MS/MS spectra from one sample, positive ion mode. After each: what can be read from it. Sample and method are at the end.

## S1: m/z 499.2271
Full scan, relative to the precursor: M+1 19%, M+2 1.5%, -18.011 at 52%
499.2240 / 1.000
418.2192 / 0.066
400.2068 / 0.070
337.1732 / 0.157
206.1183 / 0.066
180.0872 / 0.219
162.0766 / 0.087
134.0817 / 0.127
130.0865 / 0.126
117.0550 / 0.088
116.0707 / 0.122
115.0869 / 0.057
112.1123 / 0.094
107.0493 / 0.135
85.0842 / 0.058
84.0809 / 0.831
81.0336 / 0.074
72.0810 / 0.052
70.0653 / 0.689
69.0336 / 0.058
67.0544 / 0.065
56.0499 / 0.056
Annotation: Precursor loses C6H10O5 to 337.1732. By mass alone: 162.0766 C6H12NO4+, 134.0817 C5H12NO3+, 130.0865 C6H12NO2+, 117.0550 C5H9O3+, 116.0707 C5H10NO2+, 115.0869 C5H11N2O+, 112.1123 C7H14N+, 107.0493 C7H7O+, 84.0809 C5H10N+, 81.0336 C5H5O+, 72.0810 C4H10N+, 70.0653 C4H8N+, 69.0336 C4H5O+, 67.0544 C5H7+, 56.0499 C3H6N+. Tentative formulas, best first: C27H35N2O5S+, score 0.49; C21H36N2NaO10+, score 0.38. Retention 1147 s. CE 53.

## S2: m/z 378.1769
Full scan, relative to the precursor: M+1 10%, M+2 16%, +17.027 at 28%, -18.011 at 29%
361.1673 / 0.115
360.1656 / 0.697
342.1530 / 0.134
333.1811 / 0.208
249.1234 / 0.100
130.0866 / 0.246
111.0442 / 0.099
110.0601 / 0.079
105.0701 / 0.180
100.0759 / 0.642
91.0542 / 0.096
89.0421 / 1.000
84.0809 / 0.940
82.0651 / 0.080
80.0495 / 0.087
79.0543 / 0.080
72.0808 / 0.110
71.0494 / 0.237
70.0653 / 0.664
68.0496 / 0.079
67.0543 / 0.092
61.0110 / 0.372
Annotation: Precursor loses H2O to 360.1656. By mass alone: 130.0866 C6H12NO2+, 111.0442 C6H7O2+, 110.0601 C6H8NO+, 105.0701 C8H9+, 100.0759 C5H10NO+, 91.0542 C7H7+, 84.0809 C5H10N+, 82.0651 C5H8N+, 80.0495 C5H6N+, 79.0543 C6H7+, 72.0808 C4H10N+, 71.0494 C4H7O+, 70.0653 C4H8N+, 68.0496 C4H6N+, 67.0543 C5H7+. Retention 1150 s. CE 53.

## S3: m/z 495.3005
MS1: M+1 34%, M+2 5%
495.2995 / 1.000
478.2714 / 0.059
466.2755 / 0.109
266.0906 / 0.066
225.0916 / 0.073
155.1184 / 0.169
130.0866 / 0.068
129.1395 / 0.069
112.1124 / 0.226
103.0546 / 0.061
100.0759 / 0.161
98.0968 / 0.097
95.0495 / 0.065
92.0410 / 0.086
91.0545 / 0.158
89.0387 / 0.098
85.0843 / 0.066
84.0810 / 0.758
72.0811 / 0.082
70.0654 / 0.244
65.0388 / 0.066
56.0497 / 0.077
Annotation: Tentative formulas, best first: C25H43N4O4S+, score 0.62; C33H39N2O2+, score 0.38. If right, neutral C25H42N4O4S, [M+H]+. If C25H43N4O4S+: peaks explained: 466.2755 C24H40N3O4S+, 155.1184 C8H15N2O+, 130.0866 C6H12NO2+, 129.1395 C7H17N2+, 112.1124 C7H14N+, 103.0546 C8H7+, 100.0759 C5H10NO+, 98.0968 C6H12N+, 95.0495 C6H7O+, 91.0545 C7H7+, 89.0387 C7H5+, 84.0810 C5H10N+, 72.0811 C4H10N+, 70.0654 C4H8N+, 65.0388 C5H5+, 56.0497 C3H6N+. Retention 1151 s. CE 53.

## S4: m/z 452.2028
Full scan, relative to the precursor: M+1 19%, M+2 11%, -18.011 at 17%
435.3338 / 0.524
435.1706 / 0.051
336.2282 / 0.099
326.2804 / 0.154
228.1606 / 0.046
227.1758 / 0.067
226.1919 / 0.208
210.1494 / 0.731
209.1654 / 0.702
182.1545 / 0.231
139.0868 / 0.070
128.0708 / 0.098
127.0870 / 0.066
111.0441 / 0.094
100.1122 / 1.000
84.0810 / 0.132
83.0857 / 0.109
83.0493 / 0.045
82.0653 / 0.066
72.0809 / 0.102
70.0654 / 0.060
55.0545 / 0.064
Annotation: By mass alone: 139.0868 C7H11N2O+, 128.0708 C6H10NO2+, 127.0870 C6H11N2O+, 111.0441 C6H7O2+, 100.1122 C6H14N+, 84.0810 C5H10N+, 83.0857 C6H11+, 82.0653 C5H8N+, 72.0809 C4H10N+, 70.0654 C4H8N+, 55.0545 C4H7+. Tentative formulas, best first: C21H30N3O8+, score 0.10. Retention 1151 s. CE 53.

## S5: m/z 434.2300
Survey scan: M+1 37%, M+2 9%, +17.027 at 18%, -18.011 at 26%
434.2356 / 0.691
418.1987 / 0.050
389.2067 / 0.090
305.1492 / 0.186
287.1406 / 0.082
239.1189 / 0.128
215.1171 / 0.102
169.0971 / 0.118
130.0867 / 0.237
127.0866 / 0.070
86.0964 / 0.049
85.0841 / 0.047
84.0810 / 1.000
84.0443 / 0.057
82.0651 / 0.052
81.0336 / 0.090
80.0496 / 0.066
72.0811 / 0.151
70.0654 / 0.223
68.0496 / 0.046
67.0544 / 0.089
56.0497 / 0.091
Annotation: By mass alone: 169.0971 C8H13N2O2+, 130.0867 C6H12NO2+, 127.0866 C6H11N2O+, 84.0810 C5H10N+, 84.0443 C4H6NO+, 82.0651 C5H8N+, 81.0336 C5H5O+, 80.0496 C5H6N+, 72.0811 C4H10N+, 70.0654 C4H8N+, 67.0544 C5H7+, 56.0497 C3H6N+. Tentative formulas, best first: C22H32N3O6+, score 0.18. Retention 1151 s. CE 53.

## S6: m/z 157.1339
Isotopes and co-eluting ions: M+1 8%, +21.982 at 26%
157.1338 / 1.000 <precursor>
141.1110 / 0.019
140.1073 / 0.175 <C8H14NO+ (loss of NH3)>
138.0553 / 0.104
112.0760 / 0.041 <C6H10NO+ (loss of C2H7N)>
111.0747 / 0.023
111.0554 / 0.015
110.0714 / 0.337
98.0603 / 0.020 <C5H8NO+ (loss of C3H9N)>
95.0605 / 0.034 <C5H7N2+ (loss of C3H10O)>
93.0450 / 0.034
85.0761 / 0.264 <C4H9N2+ (loss of C4H8O)>
84.0809 / 0.083 <C5H10N+ (loss of C3H7NO)>
83.0604 / 0.060 <C4H7N2+ (loss of C4H10O)>
82.0653 / 0.015 <C5H8N+ (loss of C3H9NO)>
82.0527 / 0.025
72.0810 / 0.021 <C4H10N+ (loss of C4H7NO)>
70.0653 / 0.045 <C4H8N+ (loss of C4H9NO)>
58.0654 / 0.019 <C3H8N+ (loss of C5H9NO)>
56.9651 / 0.032
56.0497 / 0.022 <C3H6N+ (loss of C5H11NO)>
55.0545 / 0.018 <C4H7+ (loss of C4H10N2O)>
Annotation: Best ion formula, uncertain: C8H17N2O+. (p = 0.86). Retention 1152 s. CE 53.

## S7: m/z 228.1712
228.1725 / 0.175 <precursor>
213.1784 / 0.034
211.1450 / 0.166 <C11H19N2O2+ (loss of NH3)>
210.1665 / 0.040
210.1323 / 0.154
209.1653 / 0.204
183.1496 / 0.033
127.0868 / 0.049 <C6H11N2O+ (loss of C5H11NO)>
101.1155 / 0.091
100.1122 / 1.000 <C6H14N+ (loss of C5H8N2O2)>
85.0398 / 0.037
84.0809 / 0.096 <C5H10N+ (loss of C6H12N2O2)>
83.0856 / 0.057 <C6H11+ (loss of C5H11N3O2)>
72.0809 / 0.060 <C4H10N+ (loss of C7H12N2O2)>
71.0685 / 0.033
70.0653 / 0.112 <C4H8N+ (loss of C7H14N2O2)>
67.0544 / 0.033
Annotation: Best ion formula, uncertain: C11H22N3O2+. (p = 0.82) The spectrum may be mixed. Retention 1153 s. CE 53.

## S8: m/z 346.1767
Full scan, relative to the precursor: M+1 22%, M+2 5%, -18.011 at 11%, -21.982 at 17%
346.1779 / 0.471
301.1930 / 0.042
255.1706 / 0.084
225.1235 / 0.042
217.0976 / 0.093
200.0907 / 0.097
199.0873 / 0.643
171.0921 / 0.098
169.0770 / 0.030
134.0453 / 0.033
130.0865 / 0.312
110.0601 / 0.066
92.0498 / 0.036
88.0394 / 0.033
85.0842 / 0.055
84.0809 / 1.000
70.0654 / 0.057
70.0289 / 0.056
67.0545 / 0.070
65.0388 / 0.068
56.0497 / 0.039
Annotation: Tentative formulas, best first: C18H24N3O4+, score 0.82. If right, neutral C18H23N3O4, [M+H]+. If C18H24N3O4+: fragments: 225.1235 C11H17N2O3+, 217.0976 C12H13N2O2+, 199.0873 C12H11N2O+, 171.0921 C11H11N2+, 130.0865 C6H12NO2+, 110.0601 C6H8NO+, 84.0809 C5H10N+, 70.0654 C4H8N+, 70.0289 C3H4NO+, 67.0545 C5H7+, 65.0388 C5H5+. Retention 1154 s. CE 53.

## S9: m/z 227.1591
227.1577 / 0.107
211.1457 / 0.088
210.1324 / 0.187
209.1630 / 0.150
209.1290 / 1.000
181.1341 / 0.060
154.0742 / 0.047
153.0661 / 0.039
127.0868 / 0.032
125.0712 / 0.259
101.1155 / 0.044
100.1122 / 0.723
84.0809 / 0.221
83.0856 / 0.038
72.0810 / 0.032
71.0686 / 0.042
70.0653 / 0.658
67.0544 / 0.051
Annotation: Likely formula C11H19N3O2 ([M+H]+, ion C11H20N3O2+). The selected precursor is its M+1 isotope peak. (p = 0.75) The spectrum may be mixed. Retention 1157 s. CE 53.

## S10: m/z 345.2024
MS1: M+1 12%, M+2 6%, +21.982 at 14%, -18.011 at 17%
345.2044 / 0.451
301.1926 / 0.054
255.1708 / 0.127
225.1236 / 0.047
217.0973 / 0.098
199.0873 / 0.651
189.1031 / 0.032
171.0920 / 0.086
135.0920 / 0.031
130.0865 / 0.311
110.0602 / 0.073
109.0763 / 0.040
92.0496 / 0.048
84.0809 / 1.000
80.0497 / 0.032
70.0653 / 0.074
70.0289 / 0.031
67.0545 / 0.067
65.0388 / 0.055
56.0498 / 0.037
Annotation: By mass alone: 130.0865 C6H12NO2+, 110.0602 C6H8NO+, 84.0809 C5H10N+, 70.0653 C4H8N+, 67.0545 C5H7+, 65.0388 C5H5+. Tentative formulas, best first: C16H29N2O6+, score 0.32. Retention 1157 s. CE 53.

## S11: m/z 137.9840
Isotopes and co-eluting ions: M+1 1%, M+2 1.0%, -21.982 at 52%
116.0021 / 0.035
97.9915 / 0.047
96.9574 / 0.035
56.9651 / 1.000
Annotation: Reads as inorganic or metal-containing ion. (p = 0.80). Retention 1163 s. CE 53.

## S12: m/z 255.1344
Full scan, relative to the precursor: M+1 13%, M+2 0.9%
255.1342 / 0.786 <precursor>
210.1129 / 0.068 <C11H16NO3+ (loss of CH3NO)>
130.0865 / 0.253 <C6H12NO2+ (loss of C6H7NO2)>
127.0586 / 0.034
126.0552 / 0.505 <C6H8NO2+ (loss of C6H11NO2)>
123.0919 / 0.040 <C7H11N2+ (loss of C5H8O4)>
85.0842 / 0.064
84.0809 / 1.000 <C5H10N+ (loss of C7H9NO4)>
70.0653 / 0.042 <C4H8N+ (loss of C8H11NO4)>
67.0545 / 0.055 <C5H7+ (loss of C7H12N2O4)>
56.0498 / 0.034
Annotation: Likely formula C12H18N2O4 ([M+H]+, ion C12H19N2O4+). (p = 0.72). Retention 1164 s. CE 53.
Structure candidates, most likely first: NC(CCCC[n+]1cc(O)cc(CO)c1)C(=O)O as [M]+, p=0.12; Pyridosine, Cc1cc(=O)c(O)cn1CCCCC(N)C(=O)O as [M+H]+, p=0.10; Cc1c(O)c(=O)ccn1CCCCC(N)C(=O)O as [M+H]+, p=0.04; not listed, p=0.74

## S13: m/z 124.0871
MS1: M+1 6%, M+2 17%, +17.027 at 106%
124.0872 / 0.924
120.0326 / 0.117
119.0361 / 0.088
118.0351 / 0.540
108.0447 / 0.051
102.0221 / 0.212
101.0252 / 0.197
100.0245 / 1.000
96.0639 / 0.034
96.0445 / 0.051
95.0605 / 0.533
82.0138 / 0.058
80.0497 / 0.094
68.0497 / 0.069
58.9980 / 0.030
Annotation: The ion is C6H10N3+. This ion alone may not settle the call. Much of the strong signal is not assigned to this ion. Retention 1166 s. CE 53.

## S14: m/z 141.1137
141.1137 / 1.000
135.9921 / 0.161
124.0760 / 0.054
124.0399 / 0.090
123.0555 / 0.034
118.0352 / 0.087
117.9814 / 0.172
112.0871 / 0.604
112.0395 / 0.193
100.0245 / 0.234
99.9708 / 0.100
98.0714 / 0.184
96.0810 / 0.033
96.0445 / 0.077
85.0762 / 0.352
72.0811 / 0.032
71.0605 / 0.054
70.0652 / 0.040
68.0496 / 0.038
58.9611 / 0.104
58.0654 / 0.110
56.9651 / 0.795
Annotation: Likely formula C6H12N4 ([M+H]+, ion C6H13N4+). The spectrum may be mixed. Retention 1167 s. CE 53.

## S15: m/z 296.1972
296.1972 / 0.449 <precursor>
278.1234 / 0.134
260.1133 / 0.122
251.1758 / 0.076 <C14H23N2O2+ (loss of CH3NO)>
170.0817 / 0.106 <C8H12NO3+ (loss of C7H14N2)>
167.1183 / 0.187 <C9H15N2O+ (loss of C6H11NO2)>
166.0867 / 0.071 <C9H12NO2+ (loss of C6H14N2O)>
165.1026 / 0.037
149.1074 / 0.071 <C9H13N2+ (loss of C6H13NO3)>
148.0761 / 0.058 <C9H10NO+ (loss of C6H16N2O2)>
130.0865 / 0.346 <C6H12NO2+ (loss of C9H14N2O)>
111.0441 / 0.073 <C6H7O2+ (loss of C9H19N3O)>
106.0652 / 0.047 <C7H8N+ (loss of C8H18N2O3)>
94.0653 / 0.037
85.0843 / 0.075
84.0809 / 1.000 <C5H10N+>
80.0496 / 0.050 <C5H6N+>
70.0653 / 0.114 <C4H8N+>
67.0544 / 0.085 <C5H7+>
65.0388 / 0.043 <C5H5+>
60.0446 / 0.042 <C2H6NO+>
56.0498 / 0.056 <C3H6N+>
Annotation: Best ion formula, uncertain: C15H26N3O3+. (p = 0.59) The spectrum may be mixed. Retention 1168 s. CE 53.

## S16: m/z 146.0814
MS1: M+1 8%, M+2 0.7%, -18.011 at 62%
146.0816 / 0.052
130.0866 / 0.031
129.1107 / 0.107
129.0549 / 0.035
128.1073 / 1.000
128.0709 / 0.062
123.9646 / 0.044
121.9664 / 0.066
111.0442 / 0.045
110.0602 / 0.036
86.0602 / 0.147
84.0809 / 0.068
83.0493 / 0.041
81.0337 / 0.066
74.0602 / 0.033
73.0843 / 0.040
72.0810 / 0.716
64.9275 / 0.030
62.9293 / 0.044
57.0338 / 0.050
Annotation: The ion is C6H12NO3+. Much of the strong signal is not assigned to this ion. Retention 1170 s. CE 53.

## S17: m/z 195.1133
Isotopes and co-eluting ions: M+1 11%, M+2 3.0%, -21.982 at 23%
195.1132 / 1.000 <precursor>
179.1184 / 0.177
176.0922 / 0.078
167.1183 / 0.099 <C9H15N2O+ (loss of CO)>
153.0552 / 0.037
149.0238 / 0.024
135.0916 / 0.018 <C8H11N2+ (loss of C2H4O2)>
135.0443 / 0.136 <C8H7O2+ (loss of C2H8N2)>
125.0712 / 0.074 <C6H9N2O+ (loss of C4H6O)>
110.0603 / 0.022 <C6H8NO+ (loss of C4H7NO)>
107.0493 / 0.121 <C7H7O+ (loss of C3H8N2O)>
98.0602 / 0.081 <C5H8NO+ (loss of C5H7NO)>
95.0493 / 0.037 <C6H7O+ (loss of C4H8N2O)>
89.0597 / 0.021
84.0809 / 0.046 <C5H10N+ (loss of C5H5NO2)>
80.0496 / 0.038 <C5H6N+ (loss of C5H9NO2)>
79.0544 / 0.020 <C6H7+ (loss of C4H8N2O2)>
72.0809 / 0.037 <C4H10N+ (loss of C6H5NO2)>
70.0653 / 0.292 <C4H8N+ (loss of C6H7NO2)>
68.0497 / 0.019 <C4H6N+ (loss of C6H9NO2)>
65.0388 / 0.033 <C5H5+ (loss of C5H10N2O2)>
58.0654 / 0.068 <C3H8N+ (loss of C7H7NO2)>
Annotation: Best ion formula, uncertain: C10H15N2O2+. (p = 0.90). Retention 1170 s. CE 53.
Structure candidates for C10H14N2O2 [M+H]+, most likely first: O=C1C2CCCN2C(=O)C2CCCN12, p=0.38; not listed, p=0.62

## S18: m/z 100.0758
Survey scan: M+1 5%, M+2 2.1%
100.0758 / 1.000 <precursor>
94.9822 / 0.007
84.0810 / 0.020
83.0857 / 0.111
83.0492 / 0.031 <C5H7O+ (loss of NH3)>
82.0653 / 0.081 <C5H8N+ (loss of H2O)>
82.0287 / 0.014
73.0281 / 0.007
72.0809 / 0.014 <C4H10N+ (loss of CO)>
72.0446 / 0.135 <C3H6NO+ (loss of C2H4)>
71.0491 / 0.007
64.0869 / 0.008
59.9611 / 0.015
59.0606 / 0.013
58.9611 / 0.076
58.0653 / 0.029 <C3H8N+ (loss of C2H2O)>
57.0702 / 0.023 <C4H9+ (loss of HNCO)>
57.0450 / 0.008
56.9651 / 0.212
56.0498 / 0.094 <C3H6N+ (loss of C2H4O)>
55.0546 / 0.078 <C4H7+ (loss of CH3NO)>
55.0181 / 0.008
Annotation: The ion is C5H10NO+. (p = 0.97). Retention 1171 s. CE 53.

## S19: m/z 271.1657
271.1652 / 1.000 <precursor>
254.1608 / 0.065
253.1548 / 0.241 <C13H21N2O3+ (loss of H2O)>
181.1339 / 0.128 <C10H17N2O+ (loss of C3H6O3)>
163.1235 / 0.046 <C10H15N2+ (loss of C3H8O4)>
147.0921 / 0.050 <C9H11N2+ (loss of C4H12O4)>
135.0920 / 0.044 <C8H11N2+ (loss of C5H12O4)>
133.0765 / 0.065 <C8H9N2+ (loss of C5H14O4)>
130.0866 / 0.122 <C6H12NO2+ (loss of C7H11NO2)>
128.9539 / 0.049
121.0763 / 0.068 <C7H9N2+ (loss of C6H14O4)>
108.0683 / 0.083 <C6H8N2+•>
107.0604 / 0.063 <C6H7N2+ (loss of C7H16O4)>
95.0605 / 0.051 <C5H7N2+ (loss of C8H16O4)>
84.0809 / 0.646 <C5H10N+ (loss of C8H13NO4)>
82.0652 / 0.053 <C5H8N+ (loss of C8H15NO4)>
80.0496 / 0.084 <C5H6N+ (loss of C8H17NO4)>
72.0810 / 0.042 <C4H10N+ (loss of C9H13NO4)>
70.0653 / 0.328 <C4H8N+>
68.0497 / 0.043 <C4H6N+>
67.0545 / 0.051 <C5H7+>
56.0498 / 0.049 <C3H6N+>
Annotation: Best ion formula, uncertain: C13H23N2O4+. (p = 0.89) The spectrum may be mixed. Retention 1171 s. CE 53.

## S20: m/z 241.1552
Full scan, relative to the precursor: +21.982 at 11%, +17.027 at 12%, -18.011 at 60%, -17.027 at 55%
241.1543 / 1.000 <precursor>
222.1601 / 0.035
196.1455 / 0.042
194.9253 / 0.057
171.1127 / 0.033 <C8H15N2O2+ (loss of C4H6O)>
167.1184 / 0.035 <C9H15N2O+ (loss of C3H6O2)>
155.0818 / 0.115 <C7H11N2O2+ (loss of C5H10O)>
151.1233 / 0.225 <C9H15N2+ (loss of C3H6O3)>
136.0997 / 0.070 <C8H12N2+•>
135.0919 / 0.047 <C8H11N2+ (loss of C4H10O3)>
126.1027 / 0.042
122.0843 / 0.065 <C7H10N2+•>
121.0763 / 0.074 <C7H9N2+ (loss of C5H12O3)>
109.0762 / 0.035 <C6H9N2+ (loss of C6H12O3)>
98.0601 / 0.049 <C5H8NO+ (loss of C7H13NO2)>
95.0606 / 0.049 <C5H7N2+ (loss of C7H14O3)>
94.0653 / 0.041 <C6H8N+ (loss of C6H13NO3)>
85.0398 / 0.034 <C3H5N2O+ (loss of C9H16O2)>
84.0809 / 0.158 <C5H10N+ (loss of C7H11NO3)>
80.0496 / 0.038 <C5H6N+ (loss of C7H15NO3)>
72.0810 / 0.055 <C4H10N+ (loss of C8H11NO3)>
70.0653 / 0.158 <C4H8N+ (loss of C8H13NO3)>
Annotation: Best ion formula, uncertain: C12H21N2O3+. (p = 0.57). Retention 1171 s. CE 53.

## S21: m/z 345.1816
345.1792 / 0.177 <precursor>
301.1925 / 0.050 <C18H25N2O2+ (loss of CO2)>
300.1595 / 0.038
255.1712 / 0.050
217.0972 / 0.075 <C12H13N2O2+ (loss of C7H12O2)>
216.1018 / 0.128 <C13H14NO2+ (loss of C6H11NO2)>
199.0873 / 0.510 <C12H11N2O+ (loss of C7H14O3)>
171.0921 / 0.071 <C11H11N2+ (loss of C8H14O4)>
157.0765 / 0.042 <C10H9N2+ (loss of C9H16O4)>
130.0866 / 0.292 <C6H12NO2+>
130.0661 / 0.036
110.0603 / 0.048 <C6H8NO+>
84.0809 / 1.000 <C5H10N+>
70.0654 / 0.059 <C4H8N+>
67.0545 / 0.065 <C5H7+>
65.0388 / 0.045 <C5H5+>
56.0498 / 0.047 <C3H6N+>
Annotation: Best ion formula, uncertain: C19H25N2O4+. (p = 0.82) The spectrum may be mixed. Retention 1172 s. CE 53.

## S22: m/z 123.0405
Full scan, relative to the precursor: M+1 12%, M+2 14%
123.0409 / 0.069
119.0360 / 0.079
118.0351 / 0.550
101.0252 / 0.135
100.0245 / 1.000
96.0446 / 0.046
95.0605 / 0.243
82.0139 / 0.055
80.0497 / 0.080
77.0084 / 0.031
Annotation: Reads as magnesium adduct ion (MgC4H7N2O+). (p = 0.89). Retention 1173 s. CE 53.

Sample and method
Source given for the study: Mus musculus
MS platform: Thermo Q Exactive Orbitrap
Sample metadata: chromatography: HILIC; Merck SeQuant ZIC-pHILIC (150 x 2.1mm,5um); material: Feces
Project: Human to mouse microbiota transfer model demonstrates disease-modifying effects of the short-chain fatty acid biotherapy modified microbiota
